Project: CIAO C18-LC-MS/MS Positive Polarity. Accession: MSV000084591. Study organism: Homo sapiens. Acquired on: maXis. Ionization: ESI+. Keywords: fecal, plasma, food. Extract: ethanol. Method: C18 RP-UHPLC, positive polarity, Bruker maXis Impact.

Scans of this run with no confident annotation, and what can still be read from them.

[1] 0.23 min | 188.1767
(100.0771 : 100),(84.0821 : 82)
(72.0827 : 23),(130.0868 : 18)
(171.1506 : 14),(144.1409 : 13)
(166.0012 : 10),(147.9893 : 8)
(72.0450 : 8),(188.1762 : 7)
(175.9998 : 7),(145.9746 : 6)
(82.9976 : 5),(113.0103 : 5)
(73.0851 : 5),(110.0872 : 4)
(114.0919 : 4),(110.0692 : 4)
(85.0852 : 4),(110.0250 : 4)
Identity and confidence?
C9H22N3O+; most likely C9H21N3O as [M+H]+. No structure assigned. Likely class: Carboximidic acids and derivatives. A better scan would help confirm this.
Assigned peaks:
- m/z 188.1762 C9H22N3O+ precursor
- m/z 171.1506 C9H19N2O+ (NH3 lost)
- m/z 114.0919 C6H12NO+ (C3H10N2 lost)
- m/z 100.0771 C5H10NO+ (C4H12N2 lost)
- m/z 84.0821 C5H10N+
- m/z 72.0450 C3H6NO+
Candidates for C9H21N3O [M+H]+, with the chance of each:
- N1-Acetylspermidine, CC(=O)NCCCNCCCCN 19%
- N8-Acetylspermidine, CC(=O)NCCCCNCCCN 3%
- none of these 78%

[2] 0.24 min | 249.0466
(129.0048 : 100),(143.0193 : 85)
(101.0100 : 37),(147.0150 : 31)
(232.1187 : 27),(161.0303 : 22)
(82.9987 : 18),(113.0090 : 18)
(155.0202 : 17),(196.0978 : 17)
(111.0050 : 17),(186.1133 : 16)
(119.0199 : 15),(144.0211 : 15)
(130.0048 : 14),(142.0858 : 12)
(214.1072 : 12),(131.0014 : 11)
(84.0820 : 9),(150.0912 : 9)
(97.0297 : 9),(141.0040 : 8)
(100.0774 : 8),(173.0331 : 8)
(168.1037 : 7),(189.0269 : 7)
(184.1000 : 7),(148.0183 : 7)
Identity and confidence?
No confident match or formula.

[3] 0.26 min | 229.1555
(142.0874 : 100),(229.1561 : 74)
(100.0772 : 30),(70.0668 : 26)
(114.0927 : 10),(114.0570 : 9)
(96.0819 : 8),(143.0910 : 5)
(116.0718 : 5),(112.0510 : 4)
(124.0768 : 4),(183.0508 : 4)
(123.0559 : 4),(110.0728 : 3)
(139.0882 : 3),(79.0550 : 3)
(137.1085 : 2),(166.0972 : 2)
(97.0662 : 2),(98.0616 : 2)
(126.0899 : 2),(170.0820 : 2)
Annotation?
[M]+ of C11H21N2O3; best candidate, uncertain: Tmap, CC(C(=O)N1CCCC1C(=O)[O-])[N+](C)(C)C. Likely class: Carboxylic acids and derivatives.
Assigned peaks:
- m/z 229.1561 C11H21N2O3+ precursor
- m/z 142.0874 C7H12NO2+ (C4H9NO lost)
- m/z 124.0768 C7H10NO+
- m/z 116.0718 C5H10NO2+
- m/z 114.0927 C6H12NO+
- m/z 100.0772 C5H10NO+
- m/z 96.0819 C6H10N+
Candidates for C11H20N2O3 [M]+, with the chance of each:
- Tmap, CC(C(=O)N1CCCC1C(=O)[O-])[N+](C)(C)C 64%
- none of these 36%

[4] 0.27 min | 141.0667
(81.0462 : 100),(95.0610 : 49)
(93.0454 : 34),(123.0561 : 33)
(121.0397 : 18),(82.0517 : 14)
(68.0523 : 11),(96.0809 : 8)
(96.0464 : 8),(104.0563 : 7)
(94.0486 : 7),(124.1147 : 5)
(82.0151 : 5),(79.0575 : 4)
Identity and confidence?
C6H9N2O2+; most likely C6H8N2O2 as [M+H]+. No structure assigned. A better scan would help confirm this.
Assigned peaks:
- m/z 123.0561 C6H7N2O+ (H2O lost)
- m/z 95.0610 C5H7N2+ (CH2O2 lost)
- m/z 93.0454 C5H5N2+ (CH4O2 lost)
- m/z 81.0462 C4H5N2+ (C2H4O2 lost)
Candidates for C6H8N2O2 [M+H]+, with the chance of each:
- imidazole propionate, O=C(O)CCc1c[nH]cn1 32%
- 1-hydroxy-3-(1H-imidazol-4-yl)propan-2-one, O=C(CO)Cc1c[nH]cn1 3%
- none of these 65%

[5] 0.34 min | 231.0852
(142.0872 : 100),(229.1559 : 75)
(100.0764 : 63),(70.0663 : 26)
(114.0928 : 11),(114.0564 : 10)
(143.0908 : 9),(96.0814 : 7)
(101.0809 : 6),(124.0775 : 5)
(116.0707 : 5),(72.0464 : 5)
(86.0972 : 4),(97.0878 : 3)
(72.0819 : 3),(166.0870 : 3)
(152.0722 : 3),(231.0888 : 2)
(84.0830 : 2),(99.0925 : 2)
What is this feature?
Fragments with one fitting formula: 114.0564 C5H8NO2+, 100.0764 C5H10NO+, 96.0814 C6H10N+, 70.0663 C4H8N+.

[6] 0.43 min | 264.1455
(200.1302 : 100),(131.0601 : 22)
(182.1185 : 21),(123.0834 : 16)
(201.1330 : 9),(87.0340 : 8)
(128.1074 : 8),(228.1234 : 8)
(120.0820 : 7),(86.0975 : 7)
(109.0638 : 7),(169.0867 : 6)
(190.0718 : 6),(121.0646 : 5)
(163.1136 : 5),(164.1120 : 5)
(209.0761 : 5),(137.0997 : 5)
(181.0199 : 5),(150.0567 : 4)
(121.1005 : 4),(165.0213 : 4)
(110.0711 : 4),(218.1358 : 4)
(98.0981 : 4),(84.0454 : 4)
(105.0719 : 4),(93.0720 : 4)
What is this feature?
Ion formula probably C11H22NO6+.
Assigned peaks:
- m/z 200.1302 C10H18NO3+ (CH2O2 + H2O lost)
- m/z 190.0718 C7H12NO5+ (C4H10O lost)
- m/z 182.1185 C10H16NO2+ (CH6O4 lost)
- m/z 169.0867 C9H13O3+ (C2H9NO3 lost)
- m/z 150.0567 C8H8NO2+
- m/z 128.1074 C7H14NO+
- m/z 120.0820 C8H10N+
- m/z 86.0975 C5H12N+

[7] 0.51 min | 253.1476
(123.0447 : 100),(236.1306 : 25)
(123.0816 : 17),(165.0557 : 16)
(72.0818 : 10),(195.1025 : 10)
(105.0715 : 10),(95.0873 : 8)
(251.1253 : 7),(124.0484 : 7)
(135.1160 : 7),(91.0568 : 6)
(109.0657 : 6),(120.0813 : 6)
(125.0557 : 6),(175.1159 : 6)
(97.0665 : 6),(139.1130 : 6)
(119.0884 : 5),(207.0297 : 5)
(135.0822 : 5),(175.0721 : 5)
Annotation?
Fragments with one fitting formula: 120.0813 C8H10N+, 72.0818 C4H10N+.

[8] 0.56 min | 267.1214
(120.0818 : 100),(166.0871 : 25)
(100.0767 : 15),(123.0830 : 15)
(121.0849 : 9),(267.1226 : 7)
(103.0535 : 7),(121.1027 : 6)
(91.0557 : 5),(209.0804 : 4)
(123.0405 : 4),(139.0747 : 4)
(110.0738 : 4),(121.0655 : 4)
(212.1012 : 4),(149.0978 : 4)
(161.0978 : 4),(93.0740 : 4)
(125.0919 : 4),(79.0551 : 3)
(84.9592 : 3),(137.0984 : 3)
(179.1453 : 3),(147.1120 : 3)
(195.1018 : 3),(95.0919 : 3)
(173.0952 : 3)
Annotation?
Fragments with one fitting formula: 120.0818 C8H10N+, 100.0767 C5H10NO+.

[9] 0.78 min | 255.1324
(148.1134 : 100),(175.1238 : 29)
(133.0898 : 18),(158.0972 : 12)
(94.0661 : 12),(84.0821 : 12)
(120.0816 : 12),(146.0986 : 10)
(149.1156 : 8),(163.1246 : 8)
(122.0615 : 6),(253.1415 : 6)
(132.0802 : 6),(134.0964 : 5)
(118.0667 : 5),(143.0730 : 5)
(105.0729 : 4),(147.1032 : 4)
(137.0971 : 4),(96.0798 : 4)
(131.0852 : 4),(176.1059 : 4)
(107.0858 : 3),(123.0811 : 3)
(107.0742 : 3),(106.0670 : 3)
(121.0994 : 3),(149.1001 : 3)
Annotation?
Ion formula probably C10H20N2NaO4+. This ion alone may not settle the call. Some main peaks are unassigned, so the spectrum may be mixed.

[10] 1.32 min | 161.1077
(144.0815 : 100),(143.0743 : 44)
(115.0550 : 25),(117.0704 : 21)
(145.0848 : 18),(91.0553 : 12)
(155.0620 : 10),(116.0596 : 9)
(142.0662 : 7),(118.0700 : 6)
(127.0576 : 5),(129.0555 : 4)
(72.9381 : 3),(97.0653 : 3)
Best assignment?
Likely Tryptamine, NCCc1c[nH]c2ccccc12 (C10H12N2, [M+H]+). Likely class: Indoles and derivatives.
Assigned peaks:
- m/z 144.0815 C10H10N+ (NH3 lost)
- m/z 143.0743 C10H9N+•
- m/z 117.0704 C9H9+ (CH4N2 lost)
- m/z 115.0550 C9H7+ (CH6N2 lost)
- m/z 91.0553 C7H7+ (C3H6N2 lost)
Candidates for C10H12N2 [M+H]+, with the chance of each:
- Tryptamine, NCCc1c[nH]c2ccccc12 83%
- none of these 17%

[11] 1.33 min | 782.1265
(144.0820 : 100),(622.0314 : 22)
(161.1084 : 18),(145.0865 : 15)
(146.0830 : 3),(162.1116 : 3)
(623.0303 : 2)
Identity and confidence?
Fragments with one fitting formula: 161.1084 C10H13N2+, 144.0820 C10H10N+.

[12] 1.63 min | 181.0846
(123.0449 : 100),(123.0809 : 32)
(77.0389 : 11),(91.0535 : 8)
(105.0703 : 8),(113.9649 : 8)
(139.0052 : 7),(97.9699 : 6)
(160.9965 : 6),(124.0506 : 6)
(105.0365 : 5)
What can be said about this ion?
Fragments with one fitting formula: 105.0703 C8H9+, 77.0389 C6H5+.

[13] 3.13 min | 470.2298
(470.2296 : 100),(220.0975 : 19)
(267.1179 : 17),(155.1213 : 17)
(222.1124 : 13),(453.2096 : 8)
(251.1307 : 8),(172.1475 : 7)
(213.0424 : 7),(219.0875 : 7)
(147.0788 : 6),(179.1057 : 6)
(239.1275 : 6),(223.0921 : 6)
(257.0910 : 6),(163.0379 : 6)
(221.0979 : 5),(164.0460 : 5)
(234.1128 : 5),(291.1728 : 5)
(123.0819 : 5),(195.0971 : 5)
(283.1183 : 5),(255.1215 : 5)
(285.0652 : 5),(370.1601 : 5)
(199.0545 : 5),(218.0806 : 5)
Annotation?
Ion formula probably C25H32N3O6+.
Assigned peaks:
- m/z 470.2296 C25H32N3O6+ precursor
- m/z 291.1728 C16H23N2O3+
- m/z 285.0652 C15H11NO5+•
- m/z 257.0910 C11H15NO6+•
- m/z 251.1307 C14H19O4+
- m/z 239.1275 C11H17N3O3+•
- m/z 220.0975 C12H14NO3+
- m/z 219.0875 C9H15O6+
- m/z 179.1057 C9H13N3O+•
- m/z 164.0460 C7H6N3O2+
- m/z 163.0379 C7H5N3O2+•

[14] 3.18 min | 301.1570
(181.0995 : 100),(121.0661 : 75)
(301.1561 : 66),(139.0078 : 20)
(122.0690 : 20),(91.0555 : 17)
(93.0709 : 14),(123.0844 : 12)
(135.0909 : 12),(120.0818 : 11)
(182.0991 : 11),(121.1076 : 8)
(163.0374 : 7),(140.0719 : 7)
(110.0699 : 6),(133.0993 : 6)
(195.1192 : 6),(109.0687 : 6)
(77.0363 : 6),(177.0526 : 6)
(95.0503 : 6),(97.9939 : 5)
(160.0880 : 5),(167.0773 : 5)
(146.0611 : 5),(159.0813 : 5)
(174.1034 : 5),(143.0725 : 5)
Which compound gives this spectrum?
Ion formula probably C17H21N2O3+. A better scan would help confirm this.

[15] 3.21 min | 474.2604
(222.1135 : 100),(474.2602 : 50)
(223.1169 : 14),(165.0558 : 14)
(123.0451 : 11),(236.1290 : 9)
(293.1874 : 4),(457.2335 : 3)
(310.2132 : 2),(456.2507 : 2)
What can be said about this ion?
Candidate ion formulas, none certain: C25H36N3O6+, score 0.80. If right, neutral C25H35N3O6, [M+H]+. Assuming C25H36N3O6+: fragments: 236.1290 C13H18NO3+, 222.1135 C12H16NO3+, 165.0558 C9H9O3+.

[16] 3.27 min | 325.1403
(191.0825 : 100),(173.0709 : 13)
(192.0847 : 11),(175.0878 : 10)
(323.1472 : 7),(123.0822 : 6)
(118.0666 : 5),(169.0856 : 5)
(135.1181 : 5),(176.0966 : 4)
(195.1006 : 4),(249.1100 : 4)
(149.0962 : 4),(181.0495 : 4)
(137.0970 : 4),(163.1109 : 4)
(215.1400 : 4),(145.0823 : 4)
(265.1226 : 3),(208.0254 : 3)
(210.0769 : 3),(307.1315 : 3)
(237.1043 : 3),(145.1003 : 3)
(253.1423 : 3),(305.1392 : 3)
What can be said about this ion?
Ion formula probably C15H21N2O6+. A better scan would help confirm this.
Assigned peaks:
- m/z 249.1100 C9H17N2O6+ (C6H4 lost)
- m/z 191.0825 C10H11N2O2+
- m/z 175.0878 C10H11N2O+
- m/z 149.0962 C10H13O+
- m/z 135.1181 C10H15+
- m/z 118.0666 C8H8N+
Candidates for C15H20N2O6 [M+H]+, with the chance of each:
- Quinoxalinedione + 2Methyl +, Cc1cc2[nH]c(=O)c(=O)n(CC(O)C(O)C(O)CO)c2cc1C 29%
- Cc1cc2[nH]c(=O)c(=O)n(C(O)C(O)C(O)CCO)c2cc1C (in silico) 5%
- none of these 66%

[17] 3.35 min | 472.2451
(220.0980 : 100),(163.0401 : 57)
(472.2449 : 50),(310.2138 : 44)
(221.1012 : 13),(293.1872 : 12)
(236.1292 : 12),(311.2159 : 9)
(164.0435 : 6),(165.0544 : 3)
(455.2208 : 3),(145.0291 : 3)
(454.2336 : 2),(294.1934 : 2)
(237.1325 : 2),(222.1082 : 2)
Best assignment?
[M+H]+ of C25H33N3O6; best candidate, uncertain: O=C(C=Cc1ccc(O)c(O)c1)NCCCNCCCCNC(=O)CCc1ccc(O)c(O)c1. Likely class: Phenols.
Assigned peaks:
- m/z 472.2449 C25H34N3O6+ precursor
- m/z 310.2138 C16H28N3O3+
- m/z 293.1872 C16H25N2O3+
- m/z 236.1292 C13H18NO3+
- m/z 220.0980 C12H14NO3+
- m/z 163.0401 C9H7O3+
Candidates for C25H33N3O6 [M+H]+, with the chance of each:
- O=C(C=Cc1ccc(O)c(O)c1)NCCCNCCCCNC(=O)CCc1ccc(O)c(O)c1 64%
- none of these 36%

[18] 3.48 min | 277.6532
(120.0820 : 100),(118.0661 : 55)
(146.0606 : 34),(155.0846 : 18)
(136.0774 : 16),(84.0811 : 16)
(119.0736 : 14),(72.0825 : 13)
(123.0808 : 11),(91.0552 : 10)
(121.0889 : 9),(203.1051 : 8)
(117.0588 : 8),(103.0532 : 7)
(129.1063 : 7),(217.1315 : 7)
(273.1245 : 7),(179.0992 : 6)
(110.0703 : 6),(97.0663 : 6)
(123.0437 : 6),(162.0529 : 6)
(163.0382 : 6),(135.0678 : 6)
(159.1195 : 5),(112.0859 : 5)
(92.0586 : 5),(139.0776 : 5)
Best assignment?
No confident match or formula.

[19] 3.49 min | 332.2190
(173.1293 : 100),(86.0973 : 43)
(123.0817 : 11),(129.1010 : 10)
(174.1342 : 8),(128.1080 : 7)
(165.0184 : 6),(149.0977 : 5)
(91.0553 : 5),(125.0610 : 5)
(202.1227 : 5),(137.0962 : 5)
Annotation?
Tentatively Ser-Ile-Leu, CCC(C)C(NC(=O)C(N)CO)C(=O)NC(CC(C)C)C(=O)O or a related isomer (C15H29N3O5, [M+H]+). Likely class: Carboxylic acids and derivatives.
Assigned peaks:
- m/z 173.1293 C8H17N2O2+
- m/z 149.0977 C10H13O+
- m/z 137.0962 C9H13O+
- m/z 128.1080 C7H14NO+
- m/z 125.0610 C7H9O2+
- m/z 91.0553 C7H7+
- m/z 86.0973 C5H12N+
Candidates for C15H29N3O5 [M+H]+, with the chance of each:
- Ser-Ile-Ile, CCC(C)C(NC(=O)C(NC(=O)C(N)CO)C(C)CC)C(=O)O 16%
- Ser-Ile-Leu, CCC(C)C(NC(=O)C(N)CO)C(=O)NC(CC(C)C)C(=O)O 10%
- Ser-Leu-Leu, CC(C)CC(NC(=O)C(CC(C)C)NC(=O)C(N)CO)C(=O)O 4%
- Ser-Leu-Ile, CCC(C)C(NC(=O)C(CC(C)C)NC(=O)C(N)CO)C(=O)O 4%
- none of these 66%
